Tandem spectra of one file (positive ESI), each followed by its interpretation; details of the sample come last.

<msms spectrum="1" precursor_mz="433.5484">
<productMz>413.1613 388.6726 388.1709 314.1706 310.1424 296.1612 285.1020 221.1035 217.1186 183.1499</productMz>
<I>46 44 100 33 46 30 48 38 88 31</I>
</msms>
No confident match or formula. Eluted at 3.6 min.

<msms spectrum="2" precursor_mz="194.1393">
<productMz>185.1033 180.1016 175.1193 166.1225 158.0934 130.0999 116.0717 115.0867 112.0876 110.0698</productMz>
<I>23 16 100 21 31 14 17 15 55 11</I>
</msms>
Fragments with one fitting formula: 115.0867 C5H11N2O+. Formula candidates: C8H20NO4+ (45% of fragment height). Eluted at 3.7 min.

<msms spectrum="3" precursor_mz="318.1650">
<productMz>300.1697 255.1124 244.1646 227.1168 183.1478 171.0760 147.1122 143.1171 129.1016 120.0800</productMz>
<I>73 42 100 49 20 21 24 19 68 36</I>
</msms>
Losses from the precursor: C2H2O3 to 244.1646. Fragments with one fitting formula: 147.1122 C6H15N2O2+. Eluted at 3.7 min.

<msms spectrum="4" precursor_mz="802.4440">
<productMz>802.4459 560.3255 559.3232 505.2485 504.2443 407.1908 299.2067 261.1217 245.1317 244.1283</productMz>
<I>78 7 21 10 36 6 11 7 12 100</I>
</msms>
[M+H]+ of C38H59N9O10; a weak lead is CC(NC(=O)C(N)CCCCN)C(=O)NC(C(=O)N1CCCC1C(=O)NC(Cc1ccc(O)cc1)C(=O)N1CCCC1C(=O)NC(CCC(N)=O)C(=O)O)C(C)C or something close to it. Class: Carboxylic acids and derivatives. Confidence 0.52. Eluted at 3.7 min.
Ranked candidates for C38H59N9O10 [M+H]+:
CC(NC(=O)C(N)CCCCN)C(=O)NC(C(=O)N1CCCC1C(=O)NC(Cc1ccc(O)cc1)C(=O)N1CCCC1C(=O)NC(CCC(N)=O)C(=O)O)C(C)C, p=52%
CC(N)C(=O)NC(CCCCN)C(=O)NC(C(=O)N1CCCC1C(=O)NC(Cc1ccc(O)cc1)C(=O)N1CCCC1C(=O)NC(CCC(N)=O)C(=O)O)C(C)C (in silico), p=4%
other, p=44%

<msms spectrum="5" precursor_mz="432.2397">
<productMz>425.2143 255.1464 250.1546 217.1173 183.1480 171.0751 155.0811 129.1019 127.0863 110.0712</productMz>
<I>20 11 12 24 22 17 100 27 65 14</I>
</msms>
No confident match or formula. Eluted at 3.7 min.

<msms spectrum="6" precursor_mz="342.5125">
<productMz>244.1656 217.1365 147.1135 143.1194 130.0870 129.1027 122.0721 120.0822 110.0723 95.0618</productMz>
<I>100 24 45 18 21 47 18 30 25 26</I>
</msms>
Fragments with one fitting formula: 120.0822 C8H10N+, 95.0618 C5H7N2+. Possible markers: 120.0822 (phenylalanine immonium). Eluted at 3.7 min.

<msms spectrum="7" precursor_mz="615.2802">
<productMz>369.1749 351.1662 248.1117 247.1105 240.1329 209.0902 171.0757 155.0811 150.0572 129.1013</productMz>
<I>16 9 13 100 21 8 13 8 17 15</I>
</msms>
C26H43N6O9S+; most likely C26H42N6O9S as [M+H]+. No structure assigned. Class: Polypeptides. This scan alone may not settle the call. Confidence 0.90. Eluted at 3.8 min.
Ranked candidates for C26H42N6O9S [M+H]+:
CSCCC(NC(=O)C1CCCN1C(=O)C(CCC(=O)O)NC(=O)C(CCCCN)NC(=O)C1CCC(=O)N1)C(=O)O (in silico), p=19%
other, p=81%

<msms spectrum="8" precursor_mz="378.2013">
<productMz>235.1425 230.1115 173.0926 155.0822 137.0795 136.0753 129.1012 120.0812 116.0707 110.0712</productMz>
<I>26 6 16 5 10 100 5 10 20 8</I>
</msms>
Assigned ions: 136.0753 C8H10NO+, 116.0707 C5H10NO2+. [M+H]+ of C19H27N3O5; probably Tyr-Val-Pro, CC(C)C(NC(=O)C(N)Cc1ccc(O)cc1)C(=O)N1CCCC1C(=O)O or a near isomer. Class: Carboxylic acids and derivatives. Confidence 0.76. Eluted at 3.8 min.
Ranked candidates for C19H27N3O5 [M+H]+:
Tyr-Val-Pro, CC(C)C(NC(=O)C(N)Cc1ccc(O)cc1)C(=O)N1CCCC1C(=O)O, p=76%
other, p=24%

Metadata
Organism or sample type: Cutibacterium acnes
MS platform: maXis
Extract: methanol-water (4:1)
Medium: BHI with XAD16
Setting: anaerobic
Method: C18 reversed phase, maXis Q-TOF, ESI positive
Material: culture XAD16 extract
Strain: KPA171202
Treatment: monoculture
Dataset: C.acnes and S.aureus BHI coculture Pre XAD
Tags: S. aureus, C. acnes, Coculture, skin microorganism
